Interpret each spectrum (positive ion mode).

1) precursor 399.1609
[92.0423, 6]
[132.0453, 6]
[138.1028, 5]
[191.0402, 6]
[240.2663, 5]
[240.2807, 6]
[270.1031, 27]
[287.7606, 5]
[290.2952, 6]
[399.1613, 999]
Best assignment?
Low-mass fragments fit 138.1028 C7H12N3+. Ranked ion formulas (unconfirmed): C19H23N6O2S+ (score 0.13, explains 51%). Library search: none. Eluted at 9.6 min.

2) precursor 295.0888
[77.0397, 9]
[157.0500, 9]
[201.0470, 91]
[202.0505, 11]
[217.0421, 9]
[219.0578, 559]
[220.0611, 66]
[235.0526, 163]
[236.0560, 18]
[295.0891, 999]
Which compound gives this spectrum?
[M+H]+ of C18H15O2P, probably O=P(Oc1ccccc1)(c1ccccc1)c1ccccc1. Class: Benzene and substituted derivatives. Estimated probability 0.74. Eluted at 9.6 min.
Fragment ions: 219.0578 C12H12O2P+; 295.0891 C18H16O2P+ (precursor)
Structure candidates for C18H15O2P [M+H]+, most likely first: O=P(Oc1ccccc1)(c1ccccc1)c1ccccc1 0.74; something else 0.26

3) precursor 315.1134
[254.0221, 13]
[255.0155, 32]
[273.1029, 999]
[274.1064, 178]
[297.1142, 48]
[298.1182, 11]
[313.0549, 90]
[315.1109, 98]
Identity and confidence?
Mass differences fit C2H2O to 273.1029. Ranked ion formulas (unconfirmed): C20H15N2O2+ (score 0.21, explains 43%). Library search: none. Eluted at 9.5 min.

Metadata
Organism or sample type: Homo sapiens
Mass spectrometer: Q Exactive
Time: 0.16 h
Material: cultured cells
Treatment: Acetate
Project: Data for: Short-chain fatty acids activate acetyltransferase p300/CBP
